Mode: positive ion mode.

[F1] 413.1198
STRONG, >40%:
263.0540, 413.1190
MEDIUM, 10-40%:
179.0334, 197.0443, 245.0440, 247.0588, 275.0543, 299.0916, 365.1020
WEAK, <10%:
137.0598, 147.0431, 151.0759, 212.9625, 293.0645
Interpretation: Small ions: 151.0759 C9H11O2+. RT 202 s.

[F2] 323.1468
STRONG, >40%:
323.1462 [precursor]
MEDIUM, 10-40%:
161.0596 [C10H9O2+]
WEAK, <10%:
81.0705 [C6H9+], 107.0863 [C8H11+], 137.0600 [C8H9O2+], 193.1198 [C10H18NaO2+], 215.1066 [C14H15O2+], 231.0815, 231.1382 [C15H19O2+ (loss of H5NaO4)], 259.0763, 259.1322, 259.1679, 291.1011, 305.1760
Interpretation: Ion formula probably C15H24NaO6+. The call may need more than this one scan. Confidence 0.59. RT 214 s.

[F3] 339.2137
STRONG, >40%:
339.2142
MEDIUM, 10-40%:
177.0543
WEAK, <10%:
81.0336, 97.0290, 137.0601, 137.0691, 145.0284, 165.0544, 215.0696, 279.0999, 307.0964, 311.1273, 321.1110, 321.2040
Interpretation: Neutral losses: H2O to 321.2040. Small ions: 137.0601 C8H9O2+, 97.0290 C5H5O2+, 81.0336 C5H5O+. RT 199 s.

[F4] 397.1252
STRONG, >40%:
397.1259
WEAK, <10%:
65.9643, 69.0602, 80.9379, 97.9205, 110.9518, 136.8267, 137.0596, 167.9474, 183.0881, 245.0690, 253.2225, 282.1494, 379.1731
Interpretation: Ion formula probably C20H22NaO7+. A better scan would help confirm this. RT 195 s.

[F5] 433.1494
STRONG, >40%:
181.0494 [C9H9O4+]
MEDIUM, 10-40%:
167.0700 [C9H11O3+], 193.0856 [C11H13O3+], 221.0808 [C12H13O4+], 249.0756 [C13H13O5+], 403.1384
WEAK, <10%:
107.0494 [C7H7O+], 123.0439, 137.0601 [C8H9O2+], 161.0598 [C10H9O2+], 182.0527, 222.0847, 233.0805 [C13H13O4+], 404.1410
Interpretation: Ion C22H25O9+, likely [M+H]+ of C22H24O9; structure open. Confidence 0.86. RT 226 s.
Candidates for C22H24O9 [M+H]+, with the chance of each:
- 0.18 C=C(C(=O)c1cc(OC)c(O)c(OC)c1)C(CO)C(=O)c1cc(OC)c(O)c(OC)c1
- 0.09 COc1cc(C2OC(=O)C3C(c4cc(OC)c(O)c(OC)c4)OCC23)cc(OC)c1O (in silico)
- 0.73 none of these

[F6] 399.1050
STRONG, >40%:
399.1038 [precursor]
WEAK, <10%:
55.0067, 107.0483, 116.9299, 137.0600 [C8H9O2+], 168.7948, 187.0361 [C9H8NaO3+], 201.0523 [C10H10NaO3+], 204.0392 [C9H9NaO4+•], 205.0463, 218.0545 [C10H11NaO4+•], 219.0625 [C10H12NaO4+], 267.1195
Interpretation: Ion formula probably C19H20NaO8+. Confidence 0.75. RT 220 s.

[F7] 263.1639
STRONG, >40%:
189.1272 [C13H17O+ (loss of C3H6O2)], 217.1223 [C14H17O2+ (loss of C2H6O)], 245.1537 [C16H21O2+ (loss of H2O)], 263.1642 [precursor]
MEDIUM, 10-40%:
107.0493 [C7H7O+], 131.0491 [C9H7O+], 157.1007 [C12H13+], 161.0593 [C10H9O2+], 171.1165 [C13H15+ (loss of C3H8O3)], 185.0960 [C13H13O+ (loss of C3H10O2)], 199.1115 [C14H15O+ (loss of C2H8O2)], 217.1581, 235.1327 [C14H19O3+ (loss of C2H4)], 245.1166
Interpretation: Ion formula C16H23O3+; adduct and structure open. Confidence 1.00. RT 217 s.
Candidates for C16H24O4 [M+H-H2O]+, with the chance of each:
- 0.30 CC1CCCC=CC2CC(O)CC2C(O)C=CC(=O)O1
- 0.70 none of these

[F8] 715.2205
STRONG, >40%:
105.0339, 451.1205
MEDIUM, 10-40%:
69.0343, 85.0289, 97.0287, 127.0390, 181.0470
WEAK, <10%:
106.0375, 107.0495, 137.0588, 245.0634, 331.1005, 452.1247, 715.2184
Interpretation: Small ions: 127.0390 C6H7O3+, 107.0495 C7H7O+, 97.0287 C5H5O2+, 85.0289 C4H5O2+. RT 223 s.

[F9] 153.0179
STRONG, >40%:
153.0181 [precursor]
MEDIUM, 10-40%:
67.0185 [C4H3O+ (loss of C3H2O3)]
WEAK, <10%:
59.0499, 68.9978 [C3HO2+ (loss of C4H4O2)], 69.0341 [C4H5O+ (loss of C3O3)], 79.0549, 83.0133 [C4H3O2+ (loss of C3H2O2)], 93.0703, 97.0289 [C5H5O2+ (loss of C2O2)], 107.0858, 111.0806, 125.0233 [C6H5O3+ (loss of CO)], 125.0599, 135.0805
Interpretation: Tentatively Phloroglucinol carboxylic acid, O=C(O)c1c(O)cc(O)cc1O (C7H6O5, [M+H-H2O]+). A better scan would help confirm this. Confidence 0.53. RT 192 s.
Candidates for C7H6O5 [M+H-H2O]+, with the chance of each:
- 0.53 Phloroglucinol carboxylic acid, O=C(O)c1c(O)cc(O)cc1O
- 0.07 4-hydroxy-2-methyl-6-oxopyran-3-carboxylic acid, Cc1oc(=O)cc(O)c1C(=O)O
- 0.40 none of these

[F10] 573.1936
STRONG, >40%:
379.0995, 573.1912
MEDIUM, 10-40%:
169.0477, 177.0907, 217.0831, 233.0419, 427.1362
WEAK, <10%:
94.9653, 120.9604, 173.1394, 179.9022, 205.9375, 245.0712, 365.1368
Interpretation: Ion formula probably C27H34NaO12+. RT 194 s.

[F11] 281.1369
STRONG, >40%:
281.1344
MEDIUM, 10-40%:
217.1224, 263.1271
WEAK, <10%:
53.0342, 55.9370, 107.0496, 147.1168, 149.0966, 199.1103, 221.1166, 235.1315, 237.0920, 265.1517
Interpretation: Neutral losses: H2O to 263.1271, CH2O2 to 235.1315, C2H4O2 to 221.1166, CH2O2 + H2O to 217.1224. Small ions: 149.0966 C10H13O+, 147.1168 C11H15+, 107.0496 C7H7O+. RT 208 s.

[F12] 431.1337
STRONG, >40%:
233.0442 [C12H9O5+], 299.0910
MEDIUM, 10-40%:
147.0441 [C9H7O2+], 179.0337 [C9H7O4+], 197.0446 [C9H9O5+], 205.0492 [C11H9O4+], 245.0442 [C13H9O5+], 263.0548 [C13H11O6+], 275.0547 [C14H11O6+], 293.0653, 353.1014, 365.1013, 377.1013
WEAK, <10%:
413.1226
Interpretation: Ion formula probably C22H23O9+. Confidence 0.75. RT 202 s.

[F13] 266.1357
STRONG, >40%:
266.1357 [precursor]
MEDIUM, 10-40%:
105.0339 [C7H5O+], 107.0858 [C8H11+], 123.0444 [C7H7O2+], 195.0988 [C9H16NaO3+ (loss of C3H5NO)], 219.1378
WEAK, <10%:
81.0705 [C6H9+], 87.0442 [C4H7O2+], 91.0544 [C7H7+], 95.0494 [C6H7O+], 113.0602 [C6H9O2+], 159.1169, 172.0255, 201.1269
Interpretation: Ion formula probably C12H21NNaO4+. Another ion of the same compound would help confirm this. Confidence 0.79. RT 221 s.

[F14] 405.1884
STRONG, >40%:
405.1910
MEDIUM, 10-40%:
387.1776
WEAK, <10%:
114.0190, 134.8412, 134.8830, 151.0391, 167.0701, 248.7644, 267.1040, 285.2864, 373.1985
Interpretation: Ion formula probably C20H30NaO7+. RT 223 s.

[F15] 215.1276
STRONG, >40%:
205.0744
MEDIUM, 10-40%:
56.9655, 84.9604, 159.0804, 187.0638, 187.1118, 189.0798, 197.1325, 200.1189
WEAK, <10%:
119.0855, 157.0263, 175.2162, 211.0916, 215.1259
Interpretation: Ion formula probably C11H19O4+. The call may need more than this one scan. Some main peaks are unassigned, so the spectrum may be mixed. RT 192 s.

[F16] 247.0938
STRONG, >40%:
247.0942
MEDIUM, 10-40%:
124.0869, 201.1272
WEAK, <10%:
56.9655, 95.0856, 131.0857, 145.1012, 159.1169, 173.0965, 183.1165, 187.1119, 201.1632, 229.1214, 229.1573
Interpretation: Ion formula C12H16NaO4+; adduct and structure open. Another ion of the same compound would help confirm this. RT 218 s.

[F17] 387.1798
STRONG, >40%:
167.0701 [C9H11O3+], 192.0390, 193.0860 [C11H13O3+]
MEDIUM, 10-40%:
131.0493 [C9H7O+], 153.0181 [C7H5O4+], 161.0595 [C10H9O2+], 163.0748 [C10H11O2+], 181.0856 [C10H13O3+], 387.1799 [precursor]
WEAK, <10%:
107.0493 [C7H7O+], 151.0752 [C9H11O2+], 181.0498 [C9H9O4+], 193.0455, 355.1545 [C21H23O5+ (loss of CH4O)]
Interpretation: Ion formula probably C22H27O6+. Confidence 0.63. RT 190 s.

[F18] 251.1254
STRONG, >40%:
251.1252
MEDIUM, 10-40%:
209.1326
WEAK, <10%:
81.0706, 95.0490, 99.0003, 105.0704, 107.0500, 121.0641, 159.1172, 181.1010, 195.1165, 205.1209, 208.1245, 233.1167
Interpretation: Neutral losses: H2O to 233.1167, CH2O2 to 205.1209. Small ions: 95.0490 C6H7O+, 81.0706 C6H9+. RT 221 s.

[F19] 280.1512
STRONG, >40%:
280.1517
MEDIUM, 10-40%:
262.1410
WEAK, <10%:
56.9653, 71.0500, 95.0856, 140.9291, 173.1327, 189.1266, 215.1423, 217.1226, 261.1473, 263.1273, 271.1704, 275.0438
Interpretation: Ion formula C13H23NNaO4+; adduct and structure open. Another ion of the same compound would help confirm this. RT 219 s.

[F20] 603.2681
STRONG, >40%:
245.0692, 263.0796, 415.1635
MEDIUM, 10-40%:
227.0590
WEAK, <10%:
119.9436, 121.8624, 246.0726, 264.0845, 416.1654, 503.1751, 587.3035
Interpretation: Candidate ion formulas, none certain: C32H40N2NaO8+ (score 0.14, explains 81%). RT 195 s.

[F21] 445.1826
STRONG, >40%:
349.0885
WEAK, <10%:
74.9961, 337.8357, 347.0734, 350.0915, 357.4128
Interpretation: Ion formula probably C22H30NaO8+. Another ion of the same compound would help confirm this. RT 198 s.

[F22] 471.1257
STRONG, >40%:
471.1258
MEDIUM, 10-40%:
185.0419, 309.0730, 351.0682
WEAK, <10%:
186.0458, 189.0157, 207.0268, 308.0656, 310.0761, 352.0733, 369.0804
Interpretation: Ion C22H24NaO10+, likely [M+Na]+ of C22H24O10; structure open. RT 200 s.

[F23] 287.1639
STRONG, >40%:
147.0439 [C9H7O2+], 159.0804 [C11H11O+], 167.0338, 241.1585 [C17H21O+ (loss of CH2O2)], 287.1637 [precursor]
MEDIUM, 10-40%:
107.0859 [C8H11+], 119.0492 [C8H7O+], 143.0859 [C11H11+], 171.0798, 171.1167 [C13H15+], 199.1484 [C15H19+ (loss of C3H4O3)], 241.1216, 241.1951, 269.1535 [C18H21O2+ (loss of H2O)]
Interpretation: Ion formula C18H23O3+; adduct and structure open. Confidence 0.98. RT 221 s.

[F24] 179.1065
STRONG, >40%:
91.0546 [C7H7+ (loss of C4H8O2)], 119.0493 [C8H7O+ (loss of C3H8O)], 133.1012 [C10H13+ (loss of CH2O2)], 147.0440, 161.0595, 161.0961 [C11H13O+ (loss of H2O)], 179.1065 [precursor]
MEDIUM, 10-40%:
55.0186 [C3H3O+], 56.9656, 105.0702 [C8H9+ (loss of C3H6O2)], 119.0855 [C9H11+ (loss of C2H4O2)], 133.0647 [C9H9O+ (loss of C2H6O)], 143.0857 [C11H11+ (loss of 2 H2O)], 175.0282
Interpretation: Ion C11H15O2+, likely [M+H]+ of C11H14O2; structure open. Confidence 0.80. RT 192 s.

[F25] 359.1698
STRONG, >40%:
87.0445 [C4H7O2+], 97.1016 [C7H13+], 115.0390 [C5H7O3+], 125.0962 [C8H13O+], 189.1121 [C9H17O4+], 327.1234
MEDIUM, 10-40%:
55.0550 [C4H7+], 83.0861 [C6H11+], 107.0858 [C8H11+], 171.1011 [C9H15O3+], 189.0756 [C8H13O5+], 227.1271, 245.1377, 253.0861
Interpretation: Ion formula probably C17H27O8+. RT 225 s.

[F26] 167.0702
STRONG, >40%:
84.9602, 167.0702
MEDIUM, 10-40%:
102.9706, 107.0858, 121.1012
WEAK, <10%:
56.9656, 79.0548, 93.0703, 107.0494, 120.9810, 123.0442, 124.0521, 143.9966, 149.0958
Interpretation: Ion formula C9H11O3+; adduct and structure open. RT 214 s.

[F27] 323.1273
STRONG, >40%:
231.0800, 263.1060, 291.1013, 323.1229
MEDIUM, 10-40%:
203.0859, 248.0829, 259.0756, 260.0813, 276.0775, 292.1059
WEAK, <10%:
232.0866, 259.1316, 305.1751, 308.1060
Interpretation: Ion formula C20H19O4+; adduct and structure open. RT 206 s.

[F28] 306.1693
STRONG, >40%:
208.0966 [C11H14NO3+ (loss of C6H10O)], 306.1700 [precursor]
MEDIUM, 10-40%:
87.0445 [C4H7O2+], 122.0602 [C7H8NO+], 220.1327
WEAK, <10%:
93.0703 [C7H9+], 121.0649 [C8H9O+], 149.0953, 159.1169 [C12H15+], 241.1578, 243.1377 [C16H19O2+ (loss of CH5NO2)], 259.1682, 287.1634, 289.1784
Interpretation: Ion formula probably C17H24NO4+. Confidence 0.83. RT 204 s.

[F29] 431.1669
STRONG, >40%:
234.0861 [C11H15NaO4+•], 431.1672 [precursor]
WEAK, <10%:
189.0522 [C9H10NaO3+], 205.0491, 219.0631 [C10H12NaO4+], 232.0703, 233.0443 [C12H9O5+], 233.0742, 235.0912, 245.0443, 275.0542, 299.0896 [C15H16NaO5+], 353.1009, 365.1014
Interpretation: Tentatively COc1cc(C(O)C(CO)Oc2c(OC)cc(CCCO)cc2OC)ccc1O (C21H28O8, [M+Na]+). Confidence 0.63. RT 198 s.
Candidates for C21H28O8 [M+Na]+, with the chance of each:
- 0.63 COc1cc(C(O)C(CO)Oc2c(OC)cc(CCCO)cc2OC)ccc1O
- 0.03 COc1cc(C(O)CCO)cc(Oc2c(OC)cc(CCCO)cc2OC)c1O
- 0.34 none of these

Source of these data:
Mass spectrometer: Q Exactive
Sample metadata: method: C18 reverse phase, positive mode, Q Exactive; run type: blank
Study: ONR Primary - Stool and Plasma
Repository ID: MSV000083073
